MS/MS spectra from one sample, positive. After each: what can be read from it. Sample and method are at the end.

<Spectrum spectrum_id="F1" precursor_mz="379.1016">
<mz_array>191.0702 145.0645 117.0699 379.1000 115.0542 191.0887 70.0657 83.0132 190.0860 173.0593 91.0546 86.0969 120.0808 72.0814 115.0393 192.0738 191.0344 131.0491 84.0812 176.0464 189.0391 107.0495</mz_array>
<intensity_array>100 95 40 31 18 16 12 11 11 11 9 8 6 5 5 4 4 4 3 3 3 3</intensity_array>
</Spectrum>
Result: Fragments with one fitting formula: 145.0645 C10H9O+, 120.0808 C8H10N+, 117.0699 C9H9+, 115.0542 C9H7+, 91.0546 C7H7+, 86.0969 C5H12N+, 83.0132 C4H3O2+, 70.0657 C4H8N+. CE 27.5.

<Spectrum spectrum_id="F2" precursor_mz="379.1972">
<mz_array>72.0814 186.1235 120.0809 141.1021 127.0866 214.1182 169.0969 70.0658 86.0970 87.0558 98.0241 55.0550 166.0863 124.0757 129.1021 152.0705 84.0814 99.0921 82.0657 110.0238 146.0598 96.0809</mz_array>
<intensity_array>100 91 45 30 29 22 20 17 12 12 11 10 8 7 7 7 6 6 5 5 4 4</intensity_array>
<assignment>"C4H10N+" "C8H16N3O2+" "C8H10N+" "C7H13N2O+" "C6H11N2O+" "C9H16N3O3+" "C8H13N2O2+" "C4H8N+" "C5H12N+" "C3H7N2O+" "C4H4NO2+" "C4H7+" "C9H12NO2+" "C7H10NO+" "C6H13N2O+" "C8H10NO2+" "C5H10N+" "C5H11N2+" "C5H8N+" "C5H4NO2+" "C9H8NO+" ""</assignment>
</Spectrum>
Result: Tentatively Asn-Val-Phe, CC(C)C(NC(=O)C(N)CC(N)=O)C(=O)NC(Cc1ccccc1)C(=O)O or a related isomer (C18H26N4O5, [M+H]+). Likely class: Polypeptides. Estimated probability 0.67. CE 27.5.
Structure candidates for C18H26N4O5 [M+H]+, most likely first: Asn-Val-Phe, CC(C)C(NC(=O)C(N)CC(N)=O)C(=O)NC(Cc1ccccc1)C(=O)O (67%); other (33%)

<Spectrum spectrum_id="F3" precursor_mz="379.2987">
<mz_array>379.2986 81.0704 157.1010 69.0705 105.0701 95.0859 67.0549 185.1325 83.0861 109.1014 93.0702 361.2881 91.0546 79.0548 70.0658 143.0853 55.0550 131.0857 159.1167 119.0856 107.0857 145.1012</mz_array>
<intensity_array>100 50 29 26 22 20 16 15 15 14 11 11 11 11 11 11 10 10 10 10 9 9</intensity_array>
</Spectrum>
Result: Mass differences fit H2O to 361.2881. Fragments with one fitting formula: 159.1167 C12H15+, 157.1010 C12H13+, 145.1012 C11H13+, 143.0853 C11H11+, 131.0857 C10H11+, 119.0856 C9H11+, 109.1014 C8H13+, 107.0857 C8H11+, 105.0701 C8H9+, 95.0859 C7H11+, 93.0702 C7H9+, 91.0546 C7H7+, 83.0861 C6H11+, 81.0704 C6H9+, 79.0548 C6H7+, 70.0658 C4H8N+, 69.0705 C5H9+, 67.0549 C5H7+. Commonly read as 91.0546 (benzyl or tropylium), 70.0658 (proline immonium), though other structures fit. CE 27.5.

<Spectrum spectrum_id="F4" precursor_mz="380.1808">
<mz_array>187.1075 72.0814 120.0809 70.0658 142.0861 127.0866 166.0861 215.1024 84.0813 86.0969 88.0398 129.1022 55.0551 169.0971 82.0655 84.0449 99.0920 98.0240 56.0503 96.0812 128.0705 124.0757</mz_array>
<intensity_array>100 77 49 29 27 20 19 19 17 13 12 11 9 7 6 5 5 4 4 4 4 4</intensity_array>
<assignment>"C8H15N2O3+" "C4H10N+" "C8H10N+" "C4H8N+" "C7H12NO2+" "C6H11N2O+" "C9H12NO2+" "C9H15N2O4+" "C5H10N+" "C5H12N+" "C3H6NO2+" "C6H13N2O+" "C4H7+" "C8H13N2O2+" "C5H8N+" "C4H6NO+" "C5H11N2+" "C4H4NO2+" "C3H6N+" "" "" ""</assignment>
</Spectrum>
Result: Tentatively Asp-Val-Phe, CC(C)C(NC(=O)C(N)CC(=O)O)C(=O)NC(Cc1ccccc1)C(=O)O or a related isomer (C18H25N3O6, [M+H]+). Likely class: Polypeptides. Estimated probability 0.66. CE 27.5.
Structure candidates for C18H25N3O6 [M+H]+, most likely first: Asp-Val-Phe, CC(C)C(NC(=O)C(N)CC(=O)O)C(=O)NC(Cc1ccccc1)C(=O)O (66%); other (34%)

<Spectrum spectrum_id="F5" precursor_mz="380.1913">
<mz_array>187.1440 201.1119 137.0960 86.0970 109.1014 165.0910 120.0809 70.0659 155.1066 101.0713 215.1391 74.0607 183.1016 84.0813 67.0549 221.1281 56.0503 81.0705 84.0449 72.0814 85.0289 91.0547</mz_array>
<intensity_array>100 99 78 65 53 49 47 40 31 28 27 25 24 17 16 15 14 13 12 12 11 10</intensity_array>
<assignment>"" "C10H17O4+" "C9H13O+" "" "C8H13+" "C10H13O2+" "" "" "C9H15O2+" "" "" "" "C10H15O3+" "" "C5H7+" "" "" "C6H9+" "" "" "C4H5O2+" "C7H7+"</assignment>
</Spectrum>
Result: Ion formula probably C16H30NO9+. Estimated probability 0.88. CE 27.5.

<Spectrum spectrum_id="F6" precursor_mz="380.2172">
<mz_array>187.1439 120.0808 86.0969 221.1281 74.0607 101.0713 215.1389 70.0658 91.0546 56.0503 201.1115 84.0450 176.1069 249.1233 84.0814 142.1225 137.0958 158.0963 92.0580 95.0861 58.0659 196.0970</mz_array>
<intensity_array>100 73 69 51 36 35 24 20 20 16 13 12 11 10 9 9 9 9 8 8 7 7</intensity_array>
<assignment>"C9H19N2O2+" "C8H10N+" "C5H12N+" "C12H17N2O2+" "C3H8NO+" "C4H9N2O+" "C10H19N2O3+" "C4H8N+" "C7H7+" "C3H6N+" "C10H17O4+" "C4H6NO+" "C11H14NO+" "C13H17N2O3+" "C5H10N+" "C8H16NO+" "C9H13O+" "C11H12N+" "" "C7H11+" "C3H8N+" "C10H14NO3+"</assignment>
</Spectrum>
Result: C19H30N3O5+; most likely C19H29N3O5 as [M+H]+. No structure assigned. Likely class: Polypeptides. Estimated probability 0.97. CE 27.5.
Structure candidates for C19H29N3O5 [M+H]+, most likely first: Thr-Phe-Ile, CCC(C)C(NC(=O)C(Cc1ccccc1)NC(=O)C(N)C(C)O)C(=O)O (16%); Thr-Phe-Leu, CC(C)CC(NC(=O)C(Cc1ccccc1)NC(=O)C(N)C(C)O)C(=O)O (5%); other (79%)

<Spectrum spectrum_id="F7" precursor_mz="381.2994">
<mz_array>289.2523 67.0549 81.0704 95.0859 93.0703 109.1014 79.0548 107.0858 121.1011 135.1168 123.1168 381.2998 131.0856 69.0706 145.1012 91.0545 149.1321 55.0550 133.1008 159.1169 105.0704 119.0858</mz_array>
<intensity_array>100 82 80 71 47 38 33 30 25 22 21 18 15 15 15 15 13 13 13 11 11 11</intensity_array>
<assignment>"C20H33O+" "C5H7+" "C6H9+" "C7H11+" "C7H9+" "C8H13+" "C6H7+" "C8H11+" "C9H13+" "C10H15+" "C9H15+" "C23H41O4+ (precursor)" "C10H11+" "C5H9+" "C11H13+" "C7H7+" "C11H17+" "C4H7+" "C10H13+" "C12H15+" "C8H9+" "C9H11+"</assignment>
</Spectrum>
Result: C23H41O4+; most likely C23H40O4 as [M+H]+. No structure assigned. Likely class: Glycerolipids. Estimated probability 0.97. CE 27.5.

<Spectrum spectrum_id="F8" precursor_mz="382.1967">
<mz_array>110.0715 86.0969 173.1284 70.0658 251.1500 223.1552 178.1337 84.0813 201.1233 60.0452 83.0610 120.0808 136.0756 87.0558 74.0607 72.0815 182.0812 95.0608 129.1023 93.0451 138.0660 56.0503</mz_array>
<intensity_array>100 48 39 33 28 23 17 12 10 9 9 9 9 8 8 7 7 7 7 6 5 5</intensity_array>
<assignment>"C5H8N3+" "C5H12N+" "C8H17N2O2+" "C4H8N+" "C11H23O6+" "C10H23O5+" "C10H16N3+" "C5H10N+" "C9H17N2O3+" "C2H6NO+" "C4H7N2+" "C8H10N+" "C8H10NO+" "C3H7N2O+" "C3H8NO+" "C4H10N+" "C9H12NO3+" "C5H7N2+" "C6H13N2O+" "C5H5N2+" "C6H8N3O+" "C3H6N+"</assignment>
</Spectrum>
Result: Tentatively Ile-Ser-Tyr, CCC(C)C(N)C(=O)NC(CO)C(=O)NC(Cc1ccc(O)cc1)C(=O)O or a related isomer (C18H27N3O6, [M+H]+). Likely class: Polypeptides. Estimated probability 0.52. CE 27.5.
Structure candidates for C18H27N3O6 [M+H]+, most likely first: Ile-Ser-Tyr, CCC(C)C(N)C(=O)NC(CO)C(=O)NC(Cc1ccc(O)cc1)C(=O)O (14%); Leu-Ser-Tyr, CC(C)CC(N)C(=O)NC(CO)C(=O)NC(Cc1ccc(O)cc1)C(=O)O (4%); other (82%)

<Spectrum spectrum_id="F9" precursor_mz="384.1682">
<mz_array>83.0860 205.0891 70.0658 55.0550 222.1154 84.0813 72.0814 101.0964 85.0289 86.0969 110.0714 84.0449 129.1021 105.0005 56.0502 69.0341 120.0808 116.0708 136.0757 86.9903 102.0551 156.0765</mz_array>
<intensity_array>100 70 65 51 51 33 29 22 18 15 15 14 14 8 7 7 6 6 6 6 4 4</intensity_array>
<assignment>"C6H11+" "C9H17O3S+" "C4H8N+" "C4H7+" "C9H20NO3S+" "C5H10N+" "C4H10N+" "C6H13O+" "C4H5O2+" "C5H12N+" "" "C4H6NO+" "" "C3H5O2S+" "C3H6N+" "C4H5O+" "C8H10N+" "C5H10NO2+" "C8H10NO+" "C3H3OS+" "C4H8NO2+" ""</assignment>
</Spectrum>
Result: C15H30NO8S+; most likely C15H29NO8S as [M+H]+. No structure assigned. Estimated probability 0.88. CE 27.5.
Structure candidates for C15H29NO8S [M+H]+, most likely first: NC(CSCCCCCCOC1OC(CO)C(O)C(O)C1O)C(=O)O (in silico) (18%); other (82%)

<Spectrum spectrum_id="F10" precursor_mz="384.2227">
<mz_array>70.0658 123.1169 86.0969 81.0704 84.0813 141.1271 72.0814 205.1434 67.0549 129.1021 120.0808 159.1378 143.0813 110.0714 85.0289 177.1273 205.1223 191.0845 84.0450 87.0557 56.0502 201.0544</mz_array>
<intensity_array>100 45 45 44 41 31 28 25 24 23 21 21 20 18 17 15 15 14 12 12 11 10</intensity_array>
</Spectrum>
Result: Fragments with one fitting formula: 159.1378 C9H19O2+, 143.0813 C6H11N2O2+, 141.1271 C9H17O+, 129.1021 C6H13N2O+, 123.1169 C9H15+, 120.0808 C8H10N+, 110.0714 C5H8N3+, 87.0557 C3H7N2O+, 86.0969 C5H12N+, 85.0289 C4H5O2+, 84.0813 C5H10N+, 84.0450 C4H6NO+, 81.0704 C6H9+, 72.0814 C4H10N+. Commonly read as 120.0808 (phenylalanine immonium), 110.0714 (histidine immonium), 86.0969 (leucine or isoleucine immonium), though other structures fit. CE 27.5.

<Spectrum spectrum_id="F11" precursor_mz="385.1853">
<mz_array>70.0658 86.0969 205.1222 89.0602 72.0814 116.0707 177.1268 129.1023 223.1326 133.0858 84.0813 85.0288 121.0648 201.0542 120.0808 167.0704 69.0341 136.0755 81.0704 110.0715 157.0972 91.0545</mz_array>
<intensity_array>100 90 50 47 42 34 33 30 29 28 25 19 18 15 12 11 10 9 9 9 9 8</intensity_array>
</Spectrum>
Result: Mass differences fit C6H10O5 to 223.1326, C6H12O6 to 205.1222. Fragments with one fitting formula: 157.0972 C7H13N2O2+, 136.0755 C8H10NO+, 133.0858 C6H13O3+, 129.1023 C6H13N2O+, 121.0648 C8H9O+, 120.0808 C8H10N+, 116.0707 C5H10NO2+, 110.0715 C5H8N3+, 91.0545 C7H7+, 89.0602 C4H9O2+, 86.0969 C5H12N+, 85.0288 C4H5O2+, 84.0813 C5H10N+, 81.0704 C6H9+, 72.0814 C4H10N+, 69.0341 C4H5O+. Commonly read as 133.0858 (polyethylene glycol unit), 89.0602 (polyethylene glycol unit), 86.0969 (leucine or isoleucine immonium), though other structures fit. CE 27.5.

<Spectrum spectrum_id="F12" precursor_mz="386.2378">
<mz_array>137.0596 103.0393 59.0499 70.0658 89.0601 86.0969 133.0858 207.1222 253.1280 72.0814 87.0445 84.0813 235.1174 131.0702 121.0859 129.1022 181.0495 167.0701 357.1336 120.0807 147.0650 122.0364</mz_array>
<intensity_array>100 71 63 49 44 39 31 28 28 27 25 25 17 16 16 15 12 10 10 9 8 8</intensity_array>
<assignment>"C8H9O2+" "C4H7O3+" "C3H7O+" "C4H8N+" "C4H9O2+" "C5H12N+" "C6H13O3+" "C9H19O5+" "C10H21O7+" "C4H10N+" "C4H7O2+" "C5H10N+" "" "C6H11O3+" "C5H13O3+" "" "C9H9O4+" "C9H11O3+" "" "C8H10N+" "C6H11O4+" ""</assignment>
</Spectrum>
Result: Ion formula probably C16H36NO9+. Estimated probability 0.55. CE 27.5.
Structure candidates for C16H32O9 [M+NH4]+, most likely first: COCCOCCOCCOCCOCCOCCOCCC(=O)O (14%); other (86%)

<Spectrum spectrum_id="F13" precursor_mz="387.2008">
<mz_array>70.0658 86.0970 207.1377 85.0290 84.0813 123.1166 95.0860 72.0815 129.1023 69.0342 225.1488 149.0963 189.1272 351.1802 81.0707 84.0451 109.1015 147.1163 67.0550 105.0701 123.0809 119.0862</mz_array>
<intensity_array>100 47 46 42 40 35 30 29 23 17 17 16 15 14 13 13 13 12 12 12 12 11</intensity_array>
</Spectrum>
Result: Mass differences fit 2 H2O to 351.1802, C6H10O5 to 225.1488, C6H12O6 to 207.1377. Fragments with one fitting formula: 149.0963 C10H13O+, 129.1023 C6H13N2O+, 123.1166 C9H15+, 123.0809 C8H11O+, 119.0862 C9H11+, 109.1015 C8H13+, 105.0701 C8H9+, 95.0860 C7H11+, 86.0970 C5H12N+, 85.0290 C4H5O2+, 84.0813 C5H10N+. Commonly read as 86.0970 (leucine or isoleucine immonium), 84.0813 (lysine or pipecolate immonium), though other structures fit. CE 27.5.

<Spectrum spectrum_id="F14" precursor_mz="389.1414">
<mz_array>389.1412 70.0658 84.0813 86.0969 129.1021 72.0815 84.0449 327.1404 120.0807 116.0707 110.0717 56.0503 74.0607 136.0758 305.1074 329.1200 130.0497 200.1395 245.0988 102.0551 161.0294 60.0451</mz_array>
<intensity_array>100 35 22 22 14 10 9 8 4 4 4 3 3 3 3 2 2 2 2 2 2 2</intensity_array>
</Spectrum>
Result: Fragments with one fitting formula: 136.0758 C8H10NO+, 130.0497 C5H8NO3+, 129.1021 C6H13N2O+, 120.0807 C8H10N+, 116.0707 C5H10NO2+, 110.0717 C5H8N3+, 102.0551 C4H8NO2+, 86.0969 C5H12N+, 84.0813 C5H10N+, 84.0449 C4H6NO+, 74.0607 C3H8NO+. Commonly read as 86.0969 (leucine or isoleucine immonium), 84.0813 (lysine or pipecolate immonium), 84.0449 (glutamate or glutamine fragment), though other structures fit. CE 27.5.

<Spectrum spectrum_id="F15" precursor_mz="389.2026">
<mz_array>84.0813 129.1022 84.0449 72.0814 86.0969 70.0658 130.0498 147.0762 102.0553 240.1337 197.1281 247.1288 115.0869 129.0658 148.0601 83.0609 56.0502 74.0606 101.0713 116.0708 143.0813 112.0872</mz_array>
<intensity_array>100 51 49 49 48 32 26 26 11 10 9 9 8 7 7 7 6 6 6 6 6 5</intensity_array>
<assignment>"C5H10N+" "C6H13N2O+" "C4H6NO+" "C4H10N+" "C5H12N+" "C4H8N+" "C5H8NO3+" "C5H11N2O3+" "C4H8NO2+" "C11H18N3O3+" "C10H17N2O2+" "C10H19N2O5+" "C5H11N2O+" "C5H9N2O2+" "C5H10NO4+" "C4H7N2+" "C3H6N+" "C3H8NO+" "C4H9N2O+" "C5H10NO2+" "C6H11N2O2+" "C5H10N3+"</assignment>
</Spectrum>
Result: Ion formula probably C16H29N4O7+. Estimated probability 0.61. CE 27.5.

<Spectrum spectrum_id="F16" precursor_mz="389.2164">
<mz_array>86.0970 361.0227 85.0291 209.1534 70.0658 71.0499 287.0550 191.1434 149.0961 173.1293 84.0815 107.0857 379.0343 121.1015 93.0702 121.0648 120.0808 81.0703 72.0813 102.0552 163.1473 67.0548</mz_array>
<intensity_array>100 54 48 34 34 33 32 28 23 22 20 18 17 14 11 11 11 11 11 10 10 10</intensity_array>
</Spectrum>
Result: Mass differences fit C6H12O6 to 209.1534. Fragments with one fitting formula: 173.1293 C8H17N2O2+, 149.0961 C10H13O+, 121.1015 C9H13+, 121.0648 C8H9O+, 120.0808 C8H10N+, 107.0857 C8H11+, 102.0552 C4H8NO2+, 93.0702 C7H9+, 86.0970 C5H12N+, 85.0291 C4H5O2+, 81.0703 C6H9+, 72.0813 C4H10N+, 70.0658 C4H8N+, 67.0548 C5H7+. Commonly read as 86.0970 (leucine or isoleucine immonium), 70.0658 (proline immonium), though other structures fit. CE 27.5.

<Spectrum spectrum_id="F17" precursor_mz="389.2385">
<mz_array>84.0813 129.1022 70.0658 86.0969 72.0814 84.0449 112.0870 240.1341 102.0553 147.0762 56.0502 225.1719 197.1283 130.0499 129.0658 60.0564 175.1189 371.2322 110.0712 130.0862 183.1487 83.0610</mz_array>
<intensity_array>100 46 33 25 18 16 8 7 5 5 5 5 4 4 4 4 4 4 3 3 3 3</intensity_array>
<assignment>"C5H10N+" "C6H13N2O+" "C4H8N+" "C5H12N+" "C4H10N+" "C4H6NO+" "C5H10N3+" "C11H18N3O3+" "C4H8NO2+" "C5H11N2O3+" "C3H6N+" "C11H21N4O+" "C10H17N2O2+" "C5H8NO3+" "" "" "" "" "" "" "" ""</assignment>
</Spectrum>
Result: C17H33N4O6+; most likely C17H32N4O6 as [M+H]+. No structure assigned. Estimated probability 0.96. CE 27.5.
Structure candidates for C17H32N4O6 [M+H]+, most likely first: Lys-Glu-Ile, CCC(C)C(NC(=O)C(CCC(=O)O)NC(=O)C(N)CCCCN)C(=O)O (8%); Lys-Glu-Leu, CC(C)CC(NC(=O)C(CCC(=O)O)NC(=O)C(N)CCCCN)C(=O)O (8%); other (84%)

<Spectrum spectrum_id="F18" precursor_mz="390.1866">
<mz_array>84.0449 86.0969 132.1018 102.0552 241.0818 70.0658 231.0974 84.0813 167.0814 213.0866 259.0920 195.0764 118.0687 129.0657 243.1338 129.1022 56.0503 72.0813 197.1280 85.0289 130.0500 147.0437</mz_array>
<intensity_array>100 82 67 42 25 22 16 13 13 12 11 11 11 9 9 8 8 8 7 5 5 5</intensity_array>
<assignment>"C4H6NO+" "C5H12N+" "C6H14NO2+" "C4H8NO2+" "C10H13N2O5+" "C4H8N+" "C9H15N2O5+" "C5H10N+" "C8H11N2O2+" "C9H13N2O4+" "C10H15N2O6+" "C9H11N2O3+" "" "C5H9N2O2+" "C11H19N2O4+" "C6H13N2O+" "C3H6N+" "C4H10N+" "C10H17N2O2+" "C4H5O2+" "C5H8NO3+" "C9H7O2+"</assignment>
</Spectrum>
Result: Tentatively Glu-Glu-Leu, CC(C)CC(NC(=O)C(CCC(=O)O)NC(=O)C(N)CCC(=O)O)C(=O)O or a related isomer (C16H27N3O8, [M+H]+). Likely class: Polypeptides. Estimated probability 0.52. CE 27.5.
Structure candidates for C16H27N3O8 [M+H]+, most likely first: Glu-Glu-Leu, CC(C)CC(NC(=O)C(CCC(=O)O)NC(=O)C(N)CCC(=O)O)C(=O)O (30%); Glu-Glu-Ile, CCC(C)C(NC(=O)C(CCC(=O)O)NC(=O)C(N)CCC(=O)O)C(=O)O (5%); other (65%)

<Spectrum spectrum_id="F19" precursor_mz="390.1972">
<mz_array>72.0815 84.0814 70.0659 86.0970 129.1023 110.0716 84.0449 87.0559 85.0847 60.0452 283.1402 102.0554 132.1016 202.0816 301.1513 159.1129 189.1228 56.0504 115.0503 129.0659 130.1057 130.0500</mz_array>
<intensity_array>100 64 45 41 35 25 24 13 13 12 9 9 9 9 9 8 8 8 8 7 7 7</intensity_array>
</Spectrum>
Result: Fragments with one fitting formula: 159.1129 C7H15N2O2+, 130.0500 C5H8NO3+, 129.1023 C6H13N2O+, 129.0659 C5H9N2O2+, 115.0503 C4H7N2O2+, 110.0716 C5H8N3+, 102.0554 C4H8NO2+, 87.0559 C3H7N2O+, 86.0970 C5H12N+, 84.0814 C5H10N+, 84.0449 C4H6NO+. Commonly read as 110.0716 (histidine immonium), 84.0814 (lysine or pipecolate immonium), 84.0449 (glutamate or glutamine fragment), though other structures fit. CE 27.5.

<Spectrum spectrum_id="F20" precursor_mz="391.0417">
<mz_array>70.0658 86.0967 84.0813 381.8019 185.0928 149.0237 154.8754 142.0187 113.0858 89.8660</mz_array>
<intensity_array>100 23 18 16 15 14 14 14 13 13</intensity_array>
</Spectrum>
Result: Fragments with one fitting formula: 86.0967 C5H12N+, 84.0813 C5H10N+. Commonly read as 86.0967 (leucine or isoleucine immonium), 84.0813 (lysine or pipecolate immonium), though other structures fit. CE 27.5.

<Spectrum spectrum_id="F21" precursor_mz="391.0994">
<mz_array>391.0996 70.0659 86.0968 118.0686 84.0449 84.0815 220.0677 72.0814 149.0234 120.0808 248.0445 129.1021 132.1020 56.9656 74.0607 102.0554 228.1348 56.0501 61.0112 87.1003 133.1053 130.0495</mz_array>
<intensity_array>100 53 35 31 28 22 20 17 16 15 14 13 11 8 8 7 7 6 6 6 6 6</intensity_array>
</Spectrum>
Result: Fragments with one fitting formula: 132.1020 C6H14NO2+, 130.0495 C5H8NO3+, 129.1021 C6H13N2O+, 120.0808 C8H10N+, 102.0554 C4H8NO2+, 86.0968 C5H12N+, 84.0449 C4H6NO+, 74.0607 C3H8NO+, 72.0814 C4H10N+, 56.0501 C3H6N+. Commonly read as 120.0808 (phenylalanine immonium), 86.0968 (leucine or isoleucine immonium), 84.0449 (glutamate or glutamine fragment), though other structures fit. CE 27.5.

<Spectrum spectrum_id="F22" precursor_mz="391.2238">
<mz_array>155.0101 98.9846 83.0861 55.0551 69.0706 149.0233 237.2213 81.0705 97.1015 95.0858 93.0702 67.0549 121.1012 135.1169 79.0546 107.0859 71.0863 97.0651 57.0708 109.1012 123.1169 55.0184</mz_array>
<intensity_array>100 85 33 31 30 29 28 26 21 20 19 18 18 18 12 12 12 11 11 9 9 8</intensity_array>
<assignment>"C3H8O5P+" "H4O4P+" "C6H11+" "C4H7+" "C5H9+" "C8H5O3+" "C16H29O+" "C6H9+" "C7H13+" "C7H11+" "C7H9+" "C5H7+" "C9H13+" "C10H15+" "C6H7+" "C8H11+" "C5H11+" "C6H9O+" "C4H9+" "C8H13+" "C9H15+" "C3H3O+"</assignment>
</Spectrum>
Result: Ion formula probably C19H36O6P+. Estimated probability 0.56. CE 27.5.

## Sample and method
Organism listed for the study: Polygonatum cyrtonema
MS platform: Q Exactive
Study: Reference metabolome of Polygonatum cyrtonema, several tissues, redundant spectra removed
